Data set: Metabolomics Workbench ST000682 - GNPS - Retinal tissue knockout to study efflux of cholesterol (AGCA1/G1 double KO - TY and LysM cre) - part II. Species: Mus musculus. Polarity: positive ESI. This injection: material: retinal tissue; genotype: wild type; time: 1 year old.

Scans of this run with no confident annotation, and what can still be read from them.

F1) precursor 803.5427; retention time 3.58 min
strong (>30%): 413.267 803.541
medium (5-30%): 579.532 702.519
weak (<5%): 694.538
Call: Best ion formula, uncertain: C48H76NaO8+. Class: Steroids and steroid derivatives.

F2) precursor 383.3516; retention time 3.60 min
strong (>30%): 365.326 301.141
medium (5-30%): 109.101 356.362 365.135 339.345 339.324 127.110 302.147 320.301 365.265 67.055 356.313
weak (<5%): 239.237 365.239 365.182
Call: Best ion formula, uncertain: C24H47O3+. A better scan would help confirm this.

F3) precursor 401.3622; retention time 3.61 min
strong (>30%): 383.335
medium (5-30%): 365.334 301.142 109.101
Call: The ion is C24H49O4+. A better scan would help confirm this. Much of the strong signal is not assigned to this ion.

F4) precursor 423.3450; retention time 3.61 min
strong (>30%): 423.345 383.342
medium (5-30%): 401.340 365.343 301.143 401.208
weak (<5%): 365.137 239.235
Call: Best ion formula, uncertain: C24H48NaO4+. This ion alone may not settle the call. Much of the strong signal is not assigned to this ion.

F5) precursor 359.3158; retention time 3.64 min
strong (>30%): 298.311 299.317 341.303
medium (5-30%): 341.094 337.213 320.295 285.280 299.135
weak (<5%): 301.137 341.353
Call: Best ion formula, uncertain: C21H43O4+. A better scan would help confirm this.

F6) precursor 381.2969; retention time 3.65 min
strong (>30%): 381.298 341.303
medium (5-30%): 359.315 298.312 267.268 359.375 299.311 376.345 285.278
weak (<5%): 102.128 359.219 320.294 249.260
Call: Best ion formula, uncertain: C21H42NaO4+. This ion alone may not settle the call.

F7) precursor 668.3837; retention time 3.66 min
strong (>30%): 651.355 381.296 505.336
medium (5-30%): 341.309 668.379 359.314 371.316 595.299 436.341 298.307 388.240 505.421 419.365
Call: Losses from the precursor: NH3 to 651.355.

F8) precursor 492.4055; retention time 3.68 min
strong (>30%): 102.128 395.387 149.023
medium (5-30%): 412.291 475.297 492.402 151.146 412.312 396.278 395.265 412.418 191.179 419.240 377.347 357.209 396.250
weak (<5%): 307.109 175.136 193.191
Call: Best ion formula, uncertain: C30H54NO4+.
Annotated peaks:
  492.402: precursor
  395.387: C26H51O2+
  191.179: C14H23+
  149.023: C8H5O3+

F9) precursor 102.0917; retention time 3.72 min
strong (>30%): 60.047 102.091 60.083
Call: Best ion formula, uncertain: C5H12NO+.

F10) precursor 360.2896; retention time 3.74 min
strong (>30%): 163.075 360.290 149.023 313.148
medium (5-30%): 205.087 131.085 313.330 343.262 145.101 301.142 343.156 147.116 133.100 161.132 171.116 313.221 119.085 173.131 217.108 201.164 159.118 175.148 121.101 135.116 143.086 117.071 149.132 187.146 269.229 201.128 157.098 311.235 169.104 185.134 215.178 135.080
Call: Best ion formula, uncertain: C23H38NO2+.

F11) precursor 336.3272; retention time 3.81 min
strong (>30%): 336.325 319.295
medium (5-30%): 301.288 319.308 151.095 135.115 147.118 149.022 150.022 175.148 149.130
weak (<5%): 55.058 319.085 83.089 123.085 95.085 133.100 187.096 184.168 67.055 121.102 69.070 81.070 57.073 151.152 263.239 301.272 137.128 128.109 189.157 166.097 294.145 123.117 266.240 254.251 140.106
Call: The ion is C22H42NO+. A better scan would help confirm this.

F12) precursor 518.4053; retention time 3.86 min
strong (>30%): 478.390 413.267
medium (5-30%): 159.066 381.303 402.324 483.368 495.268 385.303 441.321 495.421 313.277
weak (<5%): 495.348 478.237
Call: Best ion formula, uncertain: C28H56NO7+.

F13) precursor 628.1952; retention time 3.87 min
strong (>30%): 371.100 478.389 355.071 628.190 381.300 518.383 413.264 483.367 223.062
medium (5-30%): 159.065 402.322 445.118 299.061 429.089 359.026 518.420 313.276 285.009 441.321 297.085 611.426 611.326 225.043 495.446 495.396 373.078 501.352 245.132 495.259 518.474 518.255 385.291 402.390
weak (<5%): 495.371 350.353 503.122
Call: Reads as siloxane background ion. A better scan would help confirm this.

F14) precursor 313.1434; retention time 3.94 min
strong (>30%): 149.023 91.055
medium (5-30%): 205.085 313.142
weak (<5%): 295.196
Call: Tentatively Benzyl butyl phthalate, CCCCOC(=O)c1ccccc1C(=O)OCc1ccccc1 or a related isomer (C19H20O4, [M+H]+). A better scan would help confirm this.
Annotated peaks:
  313.142: precursor
  149.023: C8H5O3+
Chance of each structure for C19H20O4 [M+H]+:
  Benzyl butyl phthalate, CCCCOC(=O)c1ccccc1C(=O)OCc1ccccc1 52%
  Neopentyl glycol dibenzoate, CC(C)(COC(=O)c1ccccc1)COC(=O)c1ccccc1 6%
  not listed 42%

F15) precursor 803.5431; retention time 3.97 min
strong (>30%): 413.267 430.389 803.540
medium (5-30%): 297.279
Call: Best ion formula, uncertain: C48H76NaO8+. Class: Steroids and steroid derivatives.
Annotated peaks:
  803.540: precursor
  413.267: C24H38NaO4+
  297.279: C19H37O2+

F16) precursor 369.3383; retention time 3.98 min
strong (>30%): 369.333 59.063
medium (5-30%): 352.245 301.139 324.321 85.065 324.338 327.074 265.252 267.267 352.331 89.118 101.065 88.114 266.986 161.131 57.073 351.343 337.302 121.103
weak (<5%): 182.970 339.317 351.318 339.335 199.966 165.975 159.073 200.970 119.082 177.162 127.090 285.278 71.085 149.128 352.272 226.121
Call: Fragments with one fitting formula: 149.128 C6H17N2O2+, 119.082 C4H11N2O2+, 85.065 C5H9O+, 71.085 C5H11+.
